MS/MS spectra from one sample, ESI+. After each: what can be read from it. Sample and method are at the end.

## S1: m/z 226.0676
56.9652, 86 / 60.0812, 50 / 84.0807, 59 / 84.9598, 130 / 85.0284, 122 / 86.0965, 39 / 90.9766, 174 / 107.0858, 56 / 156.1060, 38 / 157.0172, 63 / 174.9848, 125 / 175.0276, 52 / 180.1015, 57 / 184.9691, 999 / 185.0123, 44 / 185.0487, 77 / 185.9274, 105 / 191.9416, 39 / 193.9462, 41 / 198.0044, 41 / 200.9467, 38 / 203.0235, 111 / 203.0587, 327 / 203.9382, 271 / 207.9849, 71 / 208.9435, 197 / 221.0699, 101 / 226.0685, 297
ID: Ion formula probably C8H13NNaO5+. This ion alone may not settle the call. Much of the strong signal is not assigned to this ion. Elutes at 97 s.

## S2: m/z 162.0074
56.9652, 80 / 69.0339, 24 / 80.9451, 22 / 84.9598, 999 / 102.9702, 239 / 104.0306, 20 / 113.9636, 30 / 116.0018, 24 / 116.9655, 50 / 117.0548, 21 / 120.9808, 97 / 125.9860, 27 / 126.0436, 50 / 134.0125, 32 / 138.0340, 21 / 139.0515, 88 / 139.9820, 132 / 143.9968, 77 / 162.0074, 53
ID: Reads as metal adduct ion. Elutes at 102 s.

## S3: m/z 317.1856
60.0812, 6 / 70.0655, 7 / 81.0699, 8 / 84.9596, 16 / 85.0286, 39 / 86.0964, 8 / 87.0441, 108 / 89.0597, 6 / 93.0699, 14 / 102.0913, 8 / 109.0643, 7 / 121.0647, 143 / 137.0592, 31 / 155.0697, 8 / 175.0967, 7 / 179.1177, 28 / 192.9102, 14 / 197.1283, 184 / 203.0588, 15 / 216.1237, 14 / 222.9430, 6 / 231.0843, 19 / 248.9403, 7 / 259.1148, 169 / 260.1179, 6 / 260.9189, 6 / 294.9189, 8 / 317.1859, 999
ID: Likely formula C18H24N2O3 ([M+H]+, ion C18H25N2O3+). Elutes at 99 s.
Fragment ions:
- 81.0699 = C6H9+
- 85.0286 = C4H5O2+
- 86.0964 = C5H12N+
- 87.0441 = C4H7O2+
- 93.0699 = C7H9+
- 102.0913 = C5H12NO+
- 121.0647 = C8H9O+ (C10H16N2O2 lost)
- 137.0592 = C8H9O2+ (C10H16N2O lost)
- 155.0697 = C8H11O3+ (C10H14N2 lost)
- 179.1177 = C10H15N2O+ (C8H10O2 lost)
- 197.1283 = C10H17N2O2+ (C8H8O lost)
- 317.1859 = C18H25N2O3+ (precursor)

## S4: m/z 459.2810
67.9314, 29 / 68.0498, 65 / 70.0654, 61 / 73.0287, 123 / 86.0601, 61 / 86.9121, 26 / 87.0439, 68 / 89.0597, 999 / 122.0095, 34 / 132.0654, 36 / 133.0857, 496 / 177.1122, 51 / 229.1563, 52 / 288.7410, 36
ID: [M+H]+ of C20H42O11, probably decaethylene glycol, OCCOCCOCCOCCOCCOCCOCCOCCOCCOCCO. Elutes at 97 s.
Ranked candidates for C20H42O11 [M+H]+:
- decaethylene glycol, OCCOCCOCCOCCOCCOCCOCCOCCOCCOCCO (0.90)
- something else (0.10)
Fragment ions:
- 73.0287 = C3H5O2+
- 87.0439 = C4H7O2+
- 89.0597 = C4H9O2+ (*CCOCCO)
- 177.1122 = C8H17O4+ (*CCOCCOCCOCCO)

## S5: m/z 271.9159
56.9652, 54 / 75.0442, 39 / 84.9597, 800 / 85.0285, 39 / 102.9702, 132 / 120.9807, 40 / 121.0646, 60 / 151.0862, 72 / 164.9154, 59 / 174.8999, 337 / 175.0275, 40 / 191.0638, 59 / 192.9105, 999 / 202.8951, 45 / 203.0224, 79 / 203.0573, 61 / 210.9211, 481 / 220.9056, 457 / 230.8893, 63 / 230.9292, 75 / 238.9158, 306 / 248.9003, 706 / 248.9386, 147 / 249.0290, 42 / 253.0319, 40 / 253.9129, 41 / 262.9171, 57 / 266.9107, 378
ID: Reads as inorganic or metal-containing ion. Elutes at 103 s.

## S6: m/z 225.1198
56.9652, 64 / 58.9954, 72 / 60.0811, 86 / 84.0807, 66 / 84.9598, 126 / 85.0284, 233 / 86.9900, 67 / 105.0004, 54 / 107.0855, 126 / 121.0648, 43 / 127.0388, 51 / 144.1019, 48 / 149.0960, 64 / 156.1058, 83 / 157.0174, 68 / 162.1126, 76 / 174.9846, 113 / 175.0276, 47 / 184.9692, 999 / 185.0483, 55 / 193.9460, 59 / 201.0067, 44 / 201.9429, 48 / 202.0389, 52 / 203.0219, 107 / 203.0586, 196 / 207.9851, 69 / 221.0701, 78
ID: Low-mass fragments fit 162.1126 C7H16NO3+, 149.0960 C10H13O+, 85.0284 C4H5O2+, 84.0807 C5H10N+, 60.0811 C3H10N+. Often a marker: 85.0284 (the acylcarnitine marker); isomers are possible. No confident formula. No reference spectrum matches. Elutes at 103 s.

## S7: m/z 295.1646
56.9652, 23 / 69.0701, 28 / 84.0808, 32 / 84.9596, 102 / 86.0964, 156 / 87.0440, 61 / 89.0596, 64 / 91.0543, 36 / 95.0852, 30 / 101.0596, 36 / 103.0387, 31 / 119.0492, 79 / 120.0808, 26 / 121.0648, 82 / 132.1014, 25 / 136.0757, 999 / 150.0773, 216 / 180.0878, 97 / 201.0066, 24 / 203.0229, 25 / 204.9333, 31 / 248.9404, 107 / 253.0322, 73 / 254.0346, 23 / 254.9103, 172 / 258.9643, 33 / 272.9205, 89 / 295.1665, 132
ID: Tentatively H-Tyr-Ile-OH, CCC(C)C(NC(=O)C(N)Cc1ccc(O)cc1)C(=O)O or a related isomer (C15H22N2O4, [M+H]+). Elutes at 99 s.
Ranked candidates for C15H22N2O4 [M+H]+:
- H-Tyr-Leu-OH, CC(C)CC(NC(=O)C(N)Cc1ccc(O)cc1)C(=O)O (0.15)
- H-Tyr-Ile-OH, CCC(C)C(NC(=O)C(N)Cc1ccc(O)cc1)C(=O)O (0.08)
- CCCCC(NC(=O)C(N)Cc1ccc(O)cc1)C(=O)O (0.04)
- something else (0.73)
Fragment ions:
- 86.0964 = C5H12N+
- 87.0440 = C4H7O2+
- 119.0492 = C8H7O+ (C7H16N2O3 lost)
- 121.0648 = C8H9O+ (C7H14N2O3 lost)
- 136.0757 = C8H10NO+ (C7H13NO3 lost)
- 295.1665 = C15H23N2O4+ (precursor)

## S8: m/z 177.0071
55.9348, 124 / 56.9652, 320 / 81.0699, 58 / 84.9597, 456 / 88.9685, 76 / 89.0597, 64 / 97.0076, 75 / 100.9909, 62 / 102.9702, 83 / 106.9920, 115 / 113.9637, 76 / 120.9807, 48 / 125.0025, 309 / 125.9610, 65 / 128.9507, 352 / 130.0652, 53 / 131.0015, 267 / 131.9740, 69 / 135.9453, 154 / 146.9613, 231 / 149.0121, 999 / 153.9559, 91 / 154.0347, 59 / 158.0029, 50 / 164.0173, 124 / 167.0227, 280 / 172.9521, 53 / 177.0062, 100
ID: Probably not a sample metabolite as such: calcium adduct ion, CaC4H9O5+. Elutes at 102 s.

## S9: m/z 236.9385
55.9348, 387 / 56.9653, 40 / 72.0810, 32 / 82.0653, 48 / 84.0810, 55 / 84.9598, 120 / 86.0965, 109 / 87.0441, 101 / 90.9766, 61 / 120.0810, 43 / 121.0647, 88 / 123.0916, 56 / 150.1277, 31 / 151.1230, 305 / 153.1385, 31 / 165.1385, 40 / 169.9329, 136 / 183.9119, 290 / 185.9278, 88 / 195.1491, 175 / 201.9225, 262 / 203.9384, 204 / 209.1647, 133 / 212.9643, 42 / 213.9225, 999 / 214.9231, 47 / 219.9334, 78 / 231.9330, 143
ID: Reads as inorganic or metal-containing ion. Elutes at 97 s.

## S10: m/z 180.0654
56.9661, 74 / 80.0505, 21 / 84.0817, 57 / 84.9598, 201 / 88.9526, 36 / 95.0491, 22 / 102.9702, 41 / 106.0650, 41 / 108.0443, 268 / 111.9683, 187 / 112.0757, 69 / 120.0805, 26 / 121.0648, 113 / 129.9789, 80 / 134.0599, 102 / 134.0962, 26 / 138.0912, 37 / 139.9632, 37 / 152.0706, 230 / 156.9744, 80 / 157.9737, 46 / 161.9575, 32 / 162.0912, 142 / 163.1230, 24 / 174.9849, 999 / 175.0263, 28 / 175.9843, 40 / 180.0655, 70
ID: Ion formula probably C9H10NO3+. Much of the strong signal is not assigned to this ion. Elutes at 102 s.

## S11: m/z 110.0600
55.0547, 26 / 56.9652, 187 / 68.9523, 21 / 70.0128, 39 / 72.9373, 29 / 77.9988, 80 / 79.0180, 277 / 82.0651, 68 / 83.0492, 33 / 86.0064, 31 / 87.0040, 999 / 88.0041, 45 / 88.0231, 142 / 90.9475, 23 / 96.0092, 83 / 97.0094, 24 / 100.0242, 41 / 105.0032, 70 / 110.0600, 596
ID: Ion formula C6H8NO+; adduct and structure open. Possibly formed in the source. Much of the strong signal is not assigned to this ion. Elutes at 103 s.

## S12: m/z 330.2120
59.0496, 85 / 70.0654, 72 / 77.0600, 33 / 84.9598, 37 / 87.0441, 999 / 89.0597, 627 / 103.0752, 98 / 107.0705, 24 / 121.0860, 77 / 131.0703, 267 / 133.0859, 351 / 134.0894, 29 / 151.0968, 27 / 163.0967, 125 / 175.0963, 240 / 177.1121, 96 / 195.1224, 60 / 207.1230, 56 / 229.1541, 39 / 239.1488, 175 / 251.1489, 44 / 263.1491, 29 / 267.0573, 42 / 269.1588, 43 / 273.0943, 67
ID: Likely formula C13H28O8 ([M+NH4]+, ion C13H32NO8+). Class: Organooxygen compounds. Elutes at 104 s.
Ranked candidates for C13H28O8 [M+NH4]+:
- OCCOCCOCCOCCOCCOCC(O)CO (0.06)
- COC(O)COCCOCCOCCOCCOCCO (0.05)
- something else (0.89)
Fragment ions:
- 59.0496 = C3H7O+
- 87.0441 = C4H7O2+
- 89.0597 = C4H9O2+
- 103.0752 = C5H11O2+
- 121.0860 = C5H13O3+
- 131.0703 = C6H11O3+ (C7H21NO5 lost)
- 163.0967 = C7H15O4+ (C6H17NO4 lost)
- 175.0963 = C8H15O4+ (C5H17NO4 lost)
- 177.1121 = C8H17O4+ (C5H15NO4 lost)
- 195.1224 = C8H19O5+ (C5H13NO3 lost)
- 239.1488 = C10H23O6+ (C3H9NO2 lost)
- 251.1489 = C11H23O6+ (C2H9NO2 lost)
- 269.1588 = C11H25O7+ (C2H7NO lost)

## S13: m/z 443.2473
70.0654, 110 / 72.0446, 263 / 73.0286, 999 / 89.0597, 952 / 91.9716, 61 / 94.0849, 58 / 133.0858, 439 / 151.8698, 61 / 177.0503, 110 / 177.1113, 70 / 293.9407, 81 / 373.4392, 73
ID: Low-mass fragments fit 89.0597 C4H9O2+, 73.0286 C3H5O2+, 72.0446 C3H6NO+, 70.0654 C4H8N+. Often a marker: 89.0597 (polyethylene glycol unit); isomers are possible. No confident formula. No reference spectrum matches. Elutes at 104 s.

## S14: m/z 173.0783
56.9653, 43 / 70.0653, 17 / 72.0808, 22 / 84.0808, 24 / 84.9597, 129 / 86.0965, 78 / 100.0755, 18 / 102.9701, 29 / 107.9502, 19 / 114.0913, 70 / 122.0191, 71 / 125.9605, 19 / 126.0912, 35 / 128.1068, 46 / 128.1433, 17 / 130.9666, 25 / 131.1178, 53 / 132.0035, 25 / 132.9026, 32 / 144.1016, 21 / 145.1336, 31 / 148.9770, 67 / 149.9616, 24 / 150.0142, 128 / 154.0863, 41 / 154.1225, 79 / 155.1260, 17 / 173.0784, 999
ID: Low-mass fragments fit 100.0755 C5H10NO+, 70.0653 C4H8N+. No confident formula. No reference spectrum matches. Elutes at 103 s.

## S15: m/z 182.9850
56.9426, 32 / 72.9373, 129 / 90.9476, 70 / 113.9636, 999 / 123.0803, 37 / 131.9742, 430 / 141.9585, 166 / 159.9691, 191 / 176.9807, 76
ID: Reads as inorganic or metal-containing ion. Elutes at 100 s.

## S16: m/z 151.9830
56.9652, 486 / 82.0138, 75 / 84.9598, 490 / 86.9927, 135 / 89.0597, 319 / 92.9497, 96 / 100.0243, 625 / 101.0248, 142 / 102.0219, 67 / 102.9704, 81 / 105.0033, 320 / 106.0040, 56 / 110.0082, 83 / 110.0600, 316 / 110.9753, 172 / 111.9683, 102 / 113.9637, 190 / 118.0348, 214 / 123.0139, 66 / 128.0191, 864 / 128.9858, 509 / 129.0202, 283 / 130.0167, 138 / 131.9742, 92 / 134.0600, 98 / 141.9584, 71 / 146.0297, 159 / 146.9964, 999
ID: No confident formula. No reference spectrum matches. Elutes at 98 s.

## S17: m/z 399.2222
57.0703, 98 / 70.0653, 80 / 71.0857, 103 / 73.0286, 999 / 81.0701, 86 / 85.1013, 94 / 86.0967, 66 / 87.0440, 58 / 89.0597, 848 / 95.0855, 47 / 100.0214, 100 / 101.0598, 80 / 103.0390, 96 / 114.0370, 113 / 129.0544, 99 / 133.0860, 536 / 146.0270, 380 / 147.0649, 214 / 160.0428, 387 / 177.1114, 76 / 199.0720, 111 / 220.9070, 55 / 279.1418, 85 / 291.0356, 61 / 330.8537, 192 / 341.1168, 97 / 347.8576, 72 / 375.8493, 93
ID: Ion formula probably C17H35O10+. Elutes at 98 s.
Ranked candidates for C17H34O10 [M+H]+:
- O=C(O)CCOCCOCCOCCOCCOCCOCCOCCO (0.36)
- something else (0.64)
Fragment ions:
- 57.0703 = C4H9+
- 71.0857 = C5H11+
- 73.0286 = C3H5O2+
- 81.0701 = C6H9+
- 85.1013 = C6H13+
- 87.0440 = C4H7O2+
- 89.0597 = C4H9O2+
- 95.0855 = C7H11+
- 101.0598 = C5H9O2+
- 103.0390 = C4H7O3+
- 129.0544 = C6H9O3+
- 147.0649 = C6H11O4+
- 177.1114 = C8H17O4+

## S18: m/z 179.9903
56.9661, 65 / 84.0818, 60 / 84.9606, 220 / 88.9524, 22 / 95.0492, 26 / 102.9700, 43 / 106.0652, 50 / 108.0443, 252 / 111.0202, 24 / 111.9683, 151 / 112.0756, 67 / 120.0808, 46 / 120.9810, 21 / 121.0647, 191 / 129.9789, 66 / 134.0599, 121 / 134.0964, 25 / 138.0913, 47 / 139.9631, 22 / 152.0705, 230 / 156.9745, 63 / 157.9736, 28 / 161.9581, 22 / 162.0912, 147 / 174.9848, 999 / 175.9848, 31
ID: No confident formula. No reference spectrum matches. Elutes at 99 s.

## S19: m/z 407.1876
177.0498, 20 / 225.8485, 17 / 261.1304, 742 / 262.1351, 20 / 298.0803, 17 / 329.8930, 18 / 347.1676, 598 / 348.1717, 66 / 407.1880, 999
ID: Likely formula C16H32O10 ([M+Na]+, ion C16H32NaO10+). This scan alone may not settle the call. Elutes at 100 s.
Fragment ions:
- 261.1304 = C10H22NaO6+ (C6H10O4 lost)
- 347.1676 = C14H28NaO8+ (C2H4O2 lost)
- 407.1880 = C16H32NaO10+ (precursor)

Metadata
Organism or sample type: Homo sapiens
Mass spectrometer: Q Exactive
Study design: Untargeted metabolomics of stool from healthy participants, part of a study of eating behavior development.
Material: stool
Method: C18 RP-UHPLC, Q Exactive, positive mode
Extract: ethanol-water (9:1)
Clinical group: healthy
Data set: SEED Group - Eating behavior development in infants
Tags: Metabolomics
MassIVE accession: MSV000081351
